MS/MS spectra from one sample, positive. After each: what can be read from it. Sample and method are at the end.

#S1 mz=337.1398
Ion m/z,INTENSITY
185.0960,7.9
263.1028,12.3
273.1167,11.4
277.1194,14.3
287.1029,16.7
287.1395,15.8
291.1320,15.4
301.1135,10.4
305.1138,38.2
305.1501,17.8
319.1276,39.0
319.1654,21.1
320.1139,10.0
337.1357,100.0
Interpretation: Precursor loses NH3 to 320.1139, CH4O to 305.1138, C2H4O2 to 277.1194. Observed at 3.6 min.

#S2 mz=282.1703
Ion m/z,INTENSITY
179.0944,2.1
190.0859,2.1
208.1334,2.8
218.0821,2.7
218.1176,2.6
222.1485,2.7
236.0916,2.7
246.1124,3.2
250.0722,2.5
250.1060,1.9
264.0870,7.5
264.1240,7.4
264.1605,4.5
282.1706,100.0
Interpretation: Fragments: 264.1605 C15H22NO3+, 208.1334 C12H18NO2+. Likely formula C15H23NO4 ([M+H]+, ion C15H24NO4+). Observed at 3.0 min.

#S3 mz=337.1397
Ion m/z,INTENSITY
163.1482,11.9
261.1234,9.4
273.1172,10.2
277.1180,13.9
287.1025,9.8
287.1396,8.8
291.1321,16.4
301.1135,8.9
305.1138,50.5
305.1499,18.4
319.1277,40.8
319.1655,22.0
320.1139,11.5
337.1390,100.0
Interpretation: Fragments: 320.1139 C16H18NO6+, 305.1138 C15H17N2O5+, 277.1180 C14H17N2O4+, 163.1482 C12H19+. Tentative composition C16H21N2O6+. Observed at 3.5 min.

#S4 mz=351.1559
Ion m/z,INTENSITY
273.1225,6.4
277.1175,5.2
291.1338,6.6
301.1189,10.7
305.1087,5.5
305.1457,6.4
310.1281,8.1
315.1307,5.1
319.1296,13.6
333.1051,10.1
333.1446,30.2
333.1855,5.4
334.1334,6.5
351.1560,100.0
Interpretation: Fragment formulas: 333.1446 C17H21N2O5+, 319.1296 C16H19N2O5+, 301.1189 C16H17N2O4+. Tentative composition C17H23N2O6+. Observed at 3.1 min.

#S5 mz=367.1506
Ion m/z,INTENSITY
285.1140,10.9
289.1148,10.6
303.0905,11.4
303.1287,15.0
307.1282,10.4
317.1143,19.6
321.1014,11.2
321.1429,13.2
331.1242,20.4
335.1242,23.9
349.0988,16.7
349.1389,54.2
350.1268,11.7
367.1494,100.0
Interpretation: Composition C17H23N2O7+; not identified further. This scan alone may not settle the call. Observed at 3.1 min.

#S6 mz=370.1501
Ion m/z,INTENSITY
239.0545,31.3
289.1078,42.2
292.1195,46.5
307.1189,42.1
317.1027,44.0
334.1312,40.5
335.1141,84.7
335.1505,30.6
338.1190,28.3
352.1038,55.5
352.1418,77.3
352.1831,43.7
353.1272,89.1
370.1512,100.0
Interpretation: Fragment formulas: 335.1141 C17H19O7+, 317.1027 C17H17O6+. Tentative composition C17H24NO8+. Observed at 3.4 min.

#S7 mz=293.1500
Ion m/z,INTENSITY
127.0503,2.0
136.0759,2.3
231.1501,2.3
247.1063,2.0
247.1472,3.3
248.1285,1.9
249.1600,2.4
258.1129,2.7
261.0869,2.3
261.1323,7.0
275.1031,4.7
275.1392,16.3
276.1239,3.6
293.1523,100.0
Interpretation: Precursor loses NH3 to 276.1239, H2O to 275.1392, H2O + NH3 to 258.1129, CO2 to 249.1600. Fragments with one fitting formula: 136.0759 C8H10NO+, 127.0503 C5H7N2O2+. Observed at 3.1 min.

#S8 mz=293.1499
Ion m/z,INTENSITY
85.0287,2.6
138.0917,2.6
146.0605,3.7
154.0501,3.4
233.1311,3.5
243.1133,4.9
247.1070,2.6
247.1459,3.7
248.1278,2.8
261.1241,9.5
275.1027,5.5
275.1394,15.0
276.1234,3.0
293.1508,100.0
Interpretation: Fragments: 276.1234 C15H18NO4+, 275.1394 C15H19N2O3+, 261.1241 C14H17N2O3+, 243.1133 C14H15N2O2+, 154.0501 C7H8NO3+, 146.0605 C9H8NO+. Tentative composition C15H21N2O4+. Possibly formed in the source. Observed at 3.4 min.

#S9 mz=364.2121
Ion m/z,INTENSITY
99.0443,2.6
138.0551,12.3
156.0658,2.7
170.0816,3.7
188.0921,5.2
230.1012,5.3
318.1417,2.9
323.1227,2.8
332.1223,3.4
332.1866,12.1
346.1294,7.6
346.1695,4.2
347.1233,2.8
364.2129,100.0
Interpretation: Peaks explained: 332.1866 C19H26NO4+, 188.0921 C8H14NO4+, 138.0551 C7H8NO2+. Likely formula C20H29NO5 ([M+H]+, ion C20H30NO5+). Observed at 3.4 min.

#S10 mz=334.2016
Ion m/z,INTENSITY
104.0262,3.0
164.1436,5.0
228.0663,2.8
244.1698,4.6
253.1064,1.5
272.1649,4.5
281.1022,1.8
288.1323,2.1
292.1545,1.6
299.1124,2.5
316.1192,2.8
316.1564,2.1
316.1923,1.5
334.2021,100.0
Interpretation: Peaks explained: 292.1545 C16H22NO4+, 272.1649 C17H22NO2+, 244.1698 C16H22NO+, 164.1436 C11H18N+. Likely formula C19H27NO4 ([M+H]+, ion C19H28NO4+). Observed at 3.4 min.

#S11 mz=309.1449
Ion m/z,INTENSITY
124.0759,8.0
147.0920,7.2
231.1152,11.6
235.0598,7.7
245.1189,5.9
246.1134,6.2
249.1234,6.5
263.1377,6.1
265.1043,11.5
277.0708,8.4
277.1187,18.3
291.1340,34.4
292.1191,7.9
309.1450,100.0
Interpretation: Peaks explained: 292.1191 C15H18NO5+, 291.1340 C15H19N2O4+, 277.1187 C14H17N2O4+, 235.0598 C12H11O5+, 147.0920 C9H11N2+, 124.0759 C7H10NO+. Tentative composition C15H21N2O5+. Observed at 3.5 min.

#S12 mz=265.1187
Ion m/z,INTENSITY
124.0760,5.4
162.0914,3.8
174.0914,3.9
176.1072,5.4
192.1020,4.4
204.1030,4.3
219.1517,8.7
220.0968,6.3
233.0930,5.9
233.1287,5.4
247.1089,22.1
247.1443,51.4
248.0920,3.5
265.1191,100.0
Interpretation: Fragment formulas: 247.1089 C13H15N2O3+, 220.0968 C12H14NO3+. Composition C13H17N2O4+; not identified further. Observed at 3.2 min.

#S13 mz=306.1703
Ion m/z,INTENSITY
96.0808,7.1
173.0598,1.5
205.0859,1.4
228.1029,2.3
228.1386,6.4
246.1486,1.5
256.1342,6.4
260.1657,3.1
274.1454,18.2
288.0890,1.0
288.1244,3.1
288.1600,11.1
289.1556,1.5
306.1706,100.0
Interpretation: Main product ions: 288.1600 C17H22NO3+, 228.1386 C15H18NO+, 96.0808 C6H10N+. Likely formula C17H23NO4 ([M+H]+, ion C17H24NO4+). Observed at 3.5 min.

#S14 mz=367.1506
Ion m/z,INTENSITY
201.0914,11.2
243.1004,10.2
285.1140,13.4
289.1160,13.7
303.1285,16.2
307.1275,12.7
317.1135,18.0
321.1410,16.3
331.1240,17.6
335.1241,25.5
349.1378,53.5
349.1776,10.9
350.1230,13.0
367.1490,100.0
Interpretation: Likely formula C17H22N2O7 ([M+H]+, ion C17H23N2O7+). This scan alone may not settle the call. Observed at 3.3 min.

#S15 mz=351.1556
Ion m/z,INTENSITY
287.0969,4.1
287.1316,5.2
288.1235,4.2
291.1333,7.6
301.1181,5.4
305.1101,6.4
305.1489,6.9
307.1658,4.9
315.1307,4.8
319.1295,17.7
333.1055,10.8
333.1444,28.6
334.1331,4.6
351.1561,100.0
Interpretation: Main product ions: 333.1444 C17H21N2O5+, 319.1295 C16H19N2O5+, 307.1658 C16H23N2O4+, 305.1489 C16H21N2O4+, 301.1181 C16H17N2O4+, 291.1333 C15H19N2O4+. Tentative composition C17H23N2O6+. Observed at 3.3 min.

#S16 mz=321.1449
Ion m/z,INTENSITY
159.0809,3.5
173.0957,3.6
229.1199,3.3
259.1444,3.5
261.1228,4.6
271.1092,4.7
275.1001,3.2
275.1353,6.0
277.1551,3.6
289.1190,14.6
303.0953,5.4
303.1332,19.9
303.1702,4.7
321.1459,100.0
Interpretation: Composition C16H21N2O5+; not identified further. Observed at 3.4 min.

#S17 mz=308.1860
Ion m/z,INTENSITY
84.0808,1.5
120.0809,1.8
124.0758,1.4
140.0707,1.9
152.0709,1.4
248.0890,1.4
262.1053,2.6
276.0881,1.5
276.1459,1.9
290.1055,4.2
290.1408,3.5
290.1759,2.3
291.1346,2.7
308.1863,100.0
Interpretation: Composition C17H26NO4+; not identified further. This scan alone may not settle the call. Observed at 3.1 min.

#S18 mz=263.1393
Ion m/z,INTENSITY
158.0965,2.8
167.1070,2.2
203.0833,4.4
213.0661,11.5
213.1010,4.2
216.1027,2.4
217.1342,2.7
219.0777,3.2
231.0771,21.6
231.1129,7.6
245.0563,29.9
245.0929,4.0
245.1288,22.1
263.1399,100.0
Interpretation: Assigned ions: 245.1288 C14H17N2O2+, 231.1129 C13H15N2O2+, 219.0777 C11H11N2O3+, 217.1342 C13H17N2O+, 216.1027 C13H14NO2+, 158.0965 C11H12N+. Tentative composition C14H19N2O3+. Observed at 3.1 min.

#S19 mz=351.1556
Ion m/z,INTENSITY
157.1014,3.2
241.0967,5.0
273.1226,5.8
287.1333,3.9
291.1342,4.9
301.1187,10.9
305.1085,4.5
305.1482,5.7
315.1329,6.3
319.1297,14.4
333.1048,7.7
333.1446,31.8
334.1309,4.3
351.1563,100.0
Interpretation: Peaks explained: 333.1446 C17H21N2O5+, 319.1297 C16H19N2O5+, 301.1187 C16H17N2O4+, 291.1342 C15H19N2O4+, 241.0967 C14H13N2O2+, 157.1014 C12H13+. Tentative composition C17H23N2O6+. Observed at 3.2 min.

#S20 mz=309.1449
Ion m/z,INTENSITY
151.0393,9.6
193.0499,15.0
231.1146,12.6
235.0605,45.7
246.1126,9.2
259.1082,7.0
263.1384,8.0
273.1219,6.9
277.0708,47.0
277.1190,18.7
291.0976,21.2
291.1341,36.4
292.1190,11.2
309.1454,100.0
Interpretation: Fragments: 291.1341 C15H19N2O4+, 235.0605 C12H11O5+. Composition C15H21N2O5+; not identified further. Observed at 3.4 min.

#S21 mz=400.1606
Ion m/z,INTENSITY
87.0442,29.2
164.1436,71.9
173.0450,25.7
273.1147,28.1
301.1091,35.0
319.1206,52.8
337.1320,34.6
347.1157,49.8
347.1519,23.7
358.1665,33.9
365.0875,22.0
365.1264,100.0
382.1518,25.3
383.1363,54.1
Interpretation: Tentative composition C18H26NO9+. Another ion of the same compound would help confirm this. Observed at 3.3 min.

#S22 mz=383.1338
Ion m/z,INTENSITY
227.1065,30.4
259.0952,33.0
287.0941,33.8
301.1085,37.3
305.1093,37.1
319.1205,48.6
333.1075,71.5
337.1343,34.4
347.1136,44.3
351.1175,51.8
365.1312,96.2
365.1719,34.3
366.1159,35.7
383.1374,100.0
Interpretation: Precursor loses 2 H2O to 347.1136. Observed at 3.6 min.

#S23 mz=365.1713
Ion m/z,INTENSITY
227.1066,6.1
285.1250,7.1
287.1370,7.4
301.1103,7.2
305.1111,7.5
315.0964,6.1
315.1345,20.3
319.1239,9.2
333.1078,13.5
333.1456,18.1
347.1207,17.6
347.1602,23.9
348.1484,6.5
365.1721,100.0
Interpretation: Tentative composition C18H25N2O6+. Another ion of the same compound would help confirm this. Observed at 3.6 min.

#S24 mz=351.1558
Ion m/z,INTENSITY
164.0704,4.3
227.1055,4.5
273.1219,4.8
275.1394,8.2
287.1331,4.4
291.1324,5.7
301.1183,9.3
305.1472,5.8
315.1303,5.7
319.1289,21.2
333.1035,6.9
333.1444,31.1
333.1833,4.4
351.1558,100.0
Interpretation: Likely formula C17H22N2O6 ([M+H]+, ion C17H23N2O6+). This scan alone may not settle the call. Observed at 3.4 min.
Structure candidates for C17H22N2O6 [M+H]+, most likely first: 13% NC1C2C(CC(=O)O)OCC=C3CN4CCC1(C(=O)C(=O)O)C4CC32; 87% not listed

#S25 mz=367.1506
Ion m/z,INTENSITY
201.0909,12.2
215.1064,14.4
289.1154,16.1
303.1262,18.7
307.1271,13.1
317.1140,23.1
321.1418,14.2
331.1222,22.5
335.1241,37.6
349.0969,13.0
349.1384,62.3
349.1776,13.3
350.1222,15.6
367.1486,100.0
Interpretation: Composition C17H23N2O7+; not identified further. This scan alone may not settle the call. Observed at 3.4 min.

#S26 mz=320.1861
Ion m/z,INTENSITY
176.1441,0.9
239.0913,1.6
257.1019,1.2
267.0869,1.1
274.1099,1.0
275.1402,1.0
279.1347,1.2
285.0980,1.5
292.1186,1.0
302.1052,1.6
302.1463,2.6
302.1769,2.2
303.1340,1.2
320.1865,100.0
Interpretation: Tentative composition C18H26NO4+. Observed at 3.3 min.

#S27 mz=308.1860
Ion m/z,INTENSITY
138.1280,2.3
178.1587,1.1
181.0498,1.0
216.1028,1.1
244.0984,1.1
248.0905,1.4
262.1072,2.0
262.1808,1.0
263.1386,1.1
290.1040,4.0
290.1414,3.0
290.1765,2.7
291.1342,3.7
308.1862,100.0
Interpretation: Fragment formulas: 290.1765 C17H24NO3+, 262.1808 C16H24NO2+, 181.0498 C9H9O4+, 178.1587 C12H20N+, 138.1280 C9H16N+. Tentative composition C17H26NO4+. Observed at 3.3 min.

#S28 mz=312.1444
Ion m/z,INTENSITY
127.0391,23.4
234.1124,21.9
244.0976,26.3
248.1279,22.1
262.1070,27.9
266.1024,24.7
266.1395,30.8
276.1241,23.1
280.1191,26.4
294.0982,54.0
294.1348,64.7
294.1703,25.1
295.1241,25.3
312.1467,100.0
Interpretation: Fragment formulas: 294.1348 C15H20NO5+, 280.1191 C14H18NO5+, 266.1395 C14H20NO4+, 266.1024 C13H16NO5+, 262.1070 C14H16NO4+, 244.0976 C14H14NO3+. Likely formula C15H21NO6 ([M+H]+, ion C15H22NO6+). Observed at 3.6 min.

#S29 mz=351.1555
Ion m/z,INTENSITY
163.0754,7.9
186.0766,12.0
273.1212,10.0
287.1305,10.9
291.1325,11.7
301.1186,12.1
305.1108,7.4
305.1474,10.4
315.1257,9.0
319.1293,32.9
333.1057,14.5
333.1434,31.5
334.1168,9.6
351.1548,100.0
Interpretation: Assigned ions: 319.1293 C16H19N2O5+, 301.1186 C16H17N2O4+, 186.0766 C8H12NO4+, 163.0754 C10H11O2+. Tentative composition C17H23N2O6+. Observed at 3.6 min.

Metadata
Source given for the study: environmental samples
MS platform: Q Exactive
Extract: solid phase extraction (PPL), methanol
Material: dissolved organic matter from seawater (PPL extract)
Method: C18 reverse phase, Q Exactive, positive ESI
Data set: Lab ETNP 2017 and 2018
